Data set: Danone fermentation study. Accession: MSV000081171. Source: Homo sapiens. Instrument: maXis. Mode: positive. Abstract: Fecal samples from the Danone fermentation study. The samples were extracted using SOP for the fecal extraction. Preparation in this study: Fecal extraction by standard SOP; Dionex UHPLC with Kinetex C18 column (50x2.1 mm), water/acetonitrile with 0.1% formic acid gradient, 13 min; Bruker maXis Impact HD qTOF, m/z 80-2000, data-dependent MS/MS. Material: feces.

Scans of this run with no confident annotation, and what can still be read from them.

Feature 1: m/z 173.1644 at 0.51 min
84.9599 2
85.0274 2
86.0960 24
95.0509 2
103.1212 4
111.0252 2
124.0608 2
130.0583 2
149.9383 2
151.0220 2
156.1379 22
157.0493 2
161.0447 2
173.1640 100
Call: C9H21N2O+; most likely C9H20N2O as [M+H]+. No structure assigned. A better scan would help confirm this.
Assigned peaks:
- 173.1640 C9H21N2O+ precursor
- 156.1379 C9H18NO+ (loss of NH3)
- 86.0960 C5H12N+ (loss of C4H9NO)
Candidates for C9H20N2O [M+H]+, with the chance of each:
- 10% N-(5-aminopentyl)butanamide, CCCC(=O)NCCCCCN (in silico)
- 5% N-(5-aminopentyl)-2-methylpropanamide, CC(C)C(=O)NCCCCCN
- 85% not listed

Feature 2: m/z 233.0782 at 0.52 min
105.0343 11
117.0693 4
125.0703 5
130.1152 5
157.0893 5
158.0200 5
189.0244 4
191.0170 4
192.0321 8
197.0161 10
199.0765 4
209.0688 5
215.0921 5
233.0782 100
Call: Tentative composition C11H14NaO4+. A better scan would help confirm this.

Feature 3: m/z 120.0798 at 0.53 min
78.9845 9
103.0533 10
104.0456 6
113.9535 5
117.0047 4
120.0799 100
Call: Composition C8H10N+; not identified further. A better scan would help confirm this.

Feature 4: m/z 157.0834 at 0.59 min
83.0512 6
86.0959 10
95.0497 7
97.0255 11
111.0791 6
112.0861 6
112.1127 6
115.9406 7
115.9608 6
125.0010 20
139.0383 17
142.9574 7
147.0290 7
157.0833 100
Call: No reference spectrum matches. No formula scored well. Low-mass fragments fit 112.0861 C5H10N3+.

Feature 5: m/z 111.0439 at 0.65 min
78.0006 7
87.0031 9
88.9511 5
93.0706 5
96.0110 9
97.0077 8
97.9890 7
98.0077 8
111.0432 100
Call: Tentative composition C6H7O2+. A better scan would help confirm this.

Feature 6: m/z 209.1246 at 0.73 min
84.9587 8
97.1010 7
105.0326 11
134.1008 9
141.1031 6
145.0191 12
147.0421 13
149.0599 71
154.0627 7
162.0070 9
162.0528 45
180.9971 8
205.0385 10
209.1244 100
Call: Tentative composition C9H18N2NaO2+. Another ion of the same compound would help confirm this. Some main peaks are unassigned, so the spectrum may be mixed.

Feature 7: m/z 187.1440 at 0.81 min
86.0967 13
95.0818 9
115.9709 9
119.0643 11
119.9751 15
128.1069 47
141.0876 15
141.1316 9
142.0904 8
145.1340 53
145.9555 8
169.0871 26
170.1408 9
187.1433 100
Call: [M+H]+ of C9H18N2O2; a weak lead is N-(5-acetamidopentyl)acetamide, CC(=O)NCCCCCNC(C)=O or something close to it.

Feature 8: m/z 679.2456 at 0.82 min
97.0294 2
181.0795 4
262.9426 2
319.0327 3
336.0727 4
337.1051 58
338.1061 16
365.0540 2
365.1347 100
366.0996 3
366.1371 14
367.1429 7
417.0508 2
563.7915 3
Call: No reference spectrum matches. No formula scored well.

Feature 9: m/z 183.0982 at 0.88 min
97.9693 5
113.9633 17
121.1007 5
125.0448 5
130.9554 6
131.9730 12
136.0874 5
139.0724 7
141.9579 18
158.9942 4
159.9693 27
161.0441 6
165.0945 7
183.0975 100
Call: Likely inorganic or metal-containing ion. A better scan would help confirm this.

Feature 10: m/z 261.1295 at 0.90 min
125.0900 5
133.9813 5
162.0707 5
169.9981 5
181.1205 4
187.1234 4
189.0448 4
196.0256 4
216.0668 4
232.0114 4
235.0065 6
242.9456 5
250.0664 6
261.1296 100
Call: Tentative composition C10H22NaO6+. Another ion of the same compound would help confirm this.

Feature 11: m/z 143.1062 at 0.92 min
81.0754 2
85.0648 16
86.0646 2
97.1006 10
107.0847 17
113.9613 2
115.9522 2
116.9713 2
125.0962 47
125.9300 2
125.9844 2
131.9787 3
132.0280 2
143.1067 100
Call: C8H15O2+; most likely C8H14O2 as [M+H]+. No structure assigned. A better scan would help confirm this.
Assigned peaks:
- 143.1067 C8H15O2+ precursor
- 125.0962 C8H13O+ (loss of H2O)
- 107.0847 C8H11+ (loss of 2 H2O)
- 97.1006 C7H13+ (loss of CH2O2)
- 85.0648 C5H9O+ (loss of C3H6O)
Candidates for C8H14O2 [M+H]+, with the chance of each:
- 7% CCCC1CCCC(=O)O1
- 3% gamma-Octanolactone, CCCCC1CCC(=O)O1
- 3% 4-hydroxy-6-methylhept-3-en-2-one, CC(=O)C=C(O)CC(C)C
- 87% not listed

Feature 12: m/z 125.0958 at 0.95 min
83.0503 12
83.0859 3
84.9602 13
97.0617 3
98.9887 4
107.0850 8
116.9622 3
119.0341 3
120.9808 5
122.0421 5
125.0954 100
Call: Composition C8H13O+; not identified further. A better scan would help confirm this.

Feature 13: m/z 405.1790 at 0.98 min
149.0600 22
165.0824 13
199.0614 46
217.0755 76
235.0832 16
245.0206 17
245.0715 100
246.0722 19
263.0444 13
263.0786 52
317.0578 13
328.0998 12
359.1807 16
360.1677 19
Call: Tentative composition C24H25N2O4+. A better scan would help confirm this.
Assigned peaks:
- 245.0715 C16H9N2O+
- 235.0832 C12H13NO4+•
- 217.0755 C15H9N2+
- 199.0614 C12H9NO2+•
- 149.0600 C9H9O2+

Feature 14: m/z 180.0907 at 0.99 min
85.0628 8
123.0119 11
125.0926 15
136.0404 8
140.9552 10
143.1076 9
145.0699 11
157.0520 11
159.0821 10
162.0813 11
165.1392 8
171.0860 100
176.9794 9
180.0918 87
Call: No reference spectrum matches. No formula scored well.

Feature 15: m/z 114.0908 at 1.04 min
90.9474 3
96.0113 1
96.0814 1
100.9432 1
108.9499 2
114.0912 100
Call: C6H12NO+; most likely C6H11NO as [M+H]+. No structure assigned.

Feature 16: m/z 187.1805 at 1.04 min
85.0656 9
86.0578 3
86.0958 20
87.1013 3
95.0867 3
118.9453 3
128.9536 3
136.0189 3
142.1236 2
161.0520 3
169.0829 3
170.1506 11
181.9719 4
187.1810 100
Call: C10H23N2O+; most likely C10H22N2O as [M+H]+. No structure assigned.

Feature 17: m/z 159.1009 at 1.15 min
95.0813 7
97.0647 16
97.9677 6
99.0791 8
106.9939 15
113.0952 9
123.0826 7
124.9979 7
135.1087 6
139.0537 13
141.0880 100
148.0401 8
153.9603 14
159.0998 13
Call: Composition C8H15O3+; not identified further. A better scan would help confirm this.

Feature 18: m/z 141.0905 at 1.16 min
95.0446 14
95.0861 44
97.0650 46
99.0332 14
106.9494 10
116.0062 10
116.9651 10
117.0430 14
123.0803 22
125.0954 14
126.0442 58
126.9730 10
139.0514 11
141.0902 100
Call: Composition C8H13O2+; not identified further.

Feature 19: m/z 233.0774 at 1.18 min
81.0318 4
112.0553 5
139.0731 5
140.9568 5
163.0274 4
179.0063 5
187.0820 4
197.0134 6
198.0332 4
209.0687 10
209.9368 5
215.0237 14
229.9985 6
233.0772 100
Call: Tentative composition C11H14NaO4+. A better scan would help confirm this.

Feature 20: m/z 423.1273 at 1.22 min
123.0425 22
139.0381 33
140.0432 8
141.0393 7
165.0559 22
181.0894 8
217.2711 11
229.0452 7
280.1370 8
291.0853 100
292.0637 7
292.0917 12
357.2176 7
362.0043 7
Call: [M+H]+ of C20H22O10; a weak lead is Oc1ccc(C2Oc3cc(OC4OCC(O)C(O)C4O)cc(O)c3CC2O)cc1O or something close to it. Likely class: Flavonoids.
Assigned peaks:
- 292.0917 C15H16O6+•
- 291.0853 C15H15O6+
- 141.0393 C3H9O6+
- 139.0381 C7H7O3+
- 123.0425 C7H7O2+
Candidates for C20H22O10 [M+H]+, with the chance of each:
- 22% Oc1ccc(C2Oc3cc(OC4OCC(O)C(O)C4O)cc(O)c3CC2O)cc1O
- 9% OCC1OC(OC2Cc3c(O)cc(O)cc3OC2c2ccc(O)c(O)c2)C(O)C1O
- 7% OCC1OC(Oc2cc(O)c3c(c2)OC(c2ccc(O)c(O)c2)C(O)C3)C(O)C1O
- 3% Oc1cc(O)c2c(c1)OC(c1ccc(O)c(O)c1)C(OC1OCC(O)C(O)C1O)C2
- 59% not listed

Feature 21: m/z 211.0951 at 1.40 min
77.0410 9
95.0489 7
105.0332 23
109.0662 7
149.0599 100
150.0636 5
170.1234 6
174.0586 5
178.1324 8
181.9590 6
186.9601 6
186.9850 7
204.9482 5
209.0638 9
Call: [M+H]+ of C11H14O4, probably 2-(2-Hydroxyethoxy)ethyl benzoate, O=C(OCCOCCO)c1ccccc1. A better scan would help confirm this.
Assigned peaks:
- 149.0599 C9H9O2+ (loss of C2H6O2)
- 105.0332 C7H5O+ benzoyl
- 95.0489 C6H7O+
Candidates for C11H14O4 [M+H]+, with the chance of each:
- 71% 2-(2-Hydroxyethoxy)ethyl benzoate, O=C(OCCOCCO)c1ccccc1
- 29% not listed

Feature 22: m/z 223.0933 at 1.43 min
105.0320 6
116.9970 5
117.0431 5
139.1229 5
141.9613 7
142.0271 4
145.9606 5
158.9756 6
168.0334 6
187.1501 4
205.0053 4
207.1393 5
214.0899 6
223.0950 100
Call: Tentative composition C10H16NaO4+. A better scan would help confirm this.

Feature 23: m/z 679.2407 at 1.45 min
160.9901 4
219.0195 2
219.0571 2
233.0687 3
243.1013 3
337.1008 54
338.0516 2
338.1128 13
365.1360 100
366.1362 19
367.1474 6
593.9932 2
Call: Tentative composition C35H35N8O5S+. A better scan would help confirm this.
Candidates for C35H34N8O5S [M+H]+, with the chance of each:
- 19% [C-]#[N+]C(=Cc1cc2c(s1)-c1ccc(N(C)CCOC(=O)NCc3ccc(COc4nc(N)nc5nc[nH]c45)cc3)cc1C2(C)C)C(=O)OC
- 7% COC(=O)C(C#N)=Cc1cc2c(s1)-c1ccc(N(C)CCOC(=O)NCc3ccc(COc4nc(N)nc5nc[nH]c45)cc3)cc1C2(C)C
- 74% not listed

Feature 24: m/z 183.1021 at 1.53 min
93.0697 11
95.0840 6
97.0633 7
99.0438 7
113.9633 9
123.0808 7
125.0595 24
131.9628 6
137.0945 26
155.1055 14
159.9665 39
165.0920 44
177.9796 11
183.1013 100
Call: C10H15O3+; most likely C10H14O3 as [M+H]+. No structure assigned.

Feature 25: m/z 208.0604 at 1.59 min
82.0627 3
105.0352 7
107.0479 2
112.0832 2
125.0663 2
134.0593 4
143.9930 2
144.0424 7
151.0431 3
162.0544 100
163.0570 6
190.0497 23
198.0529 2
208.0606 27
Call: C10H10NO4+; most likely C10H9NO4 as [M+H]+. No structure assigned. A better scan would help confirm this.
Assigned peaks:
- 208.0606 C10H10NO4+ precursor
- 190.0497 C10H8NO3+ (loss of H2O)
- 162.0544 C9H8NO2+ (loss of CH2O2)

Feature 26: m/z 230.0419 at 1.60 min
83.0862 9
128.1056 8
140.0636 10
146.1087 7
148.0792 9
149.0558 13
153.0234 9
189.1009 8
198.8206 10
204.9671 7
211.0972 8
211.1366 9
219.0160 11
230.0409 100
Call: Tentative composition C10H9NNaO4+. Another ion of the same compound would help confirm this.

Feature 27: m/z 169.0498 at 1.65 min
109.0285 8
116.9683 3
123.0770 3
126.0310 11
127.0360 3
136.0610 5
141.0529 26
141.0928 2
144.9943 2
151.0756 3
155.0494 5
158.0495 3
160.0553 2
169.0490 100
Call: C8H9O4+; most likely C8H8O4 as [M+H]+. No structure assigned.

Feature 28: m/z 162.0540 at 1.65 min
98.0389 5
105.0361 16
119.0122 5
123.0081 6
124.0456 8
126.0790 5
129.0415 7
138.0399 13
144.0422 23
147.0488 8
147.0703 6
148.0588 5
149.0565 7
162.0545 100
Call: Tentative composition C9H8NO2+.

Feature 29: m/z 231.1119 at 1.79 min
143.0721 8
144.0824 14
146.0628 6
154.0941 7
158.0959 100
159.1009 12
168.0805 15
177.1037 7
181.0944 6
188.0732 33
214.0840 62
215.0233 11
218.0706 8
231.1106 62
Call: [M+H]+ of C13H14N2O2; a weak lead is Tetrahydroharman-3-carboxylic acid, CC1NC(C(=O)O)Cc2c1[nH]c1ccccc21 or something close to it.
Assigned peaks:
- 231.1106 C13H15N2O2+ precursor
- 214.0840 C13H12NO2+ (loss of NH3)
- 168.0805 C12H10N+ (loss of CH5NO2)
- 158.0959 C11H12N+ (loss of C2H3NO2)
Candidates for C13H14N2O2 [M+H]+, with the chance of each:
- 43% Tetrahydroharman-3-carboxylic acid, CC1NC(C(=O)O)Cc2c1[nH]c1ccccc21
- 57% not listed
